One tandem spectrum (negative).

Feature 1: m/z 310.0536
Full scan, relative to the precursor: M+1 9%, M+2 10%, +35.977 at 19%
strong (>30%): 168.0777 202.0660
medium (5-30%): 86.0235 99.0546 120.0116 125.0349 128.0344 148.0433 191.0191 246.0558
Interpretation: Not annotated. Retention 1.9 min. Energy setting: 30.

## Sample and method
Organism or sample type: Homo sapiens
Mass spectrometer: Agilent 6545 QTOF
Strain: MDA-MB-231
Material: breast cancer cells
Genotype: KDM2B knockdown (shKDM2B)
Extract: 80% methanol
Run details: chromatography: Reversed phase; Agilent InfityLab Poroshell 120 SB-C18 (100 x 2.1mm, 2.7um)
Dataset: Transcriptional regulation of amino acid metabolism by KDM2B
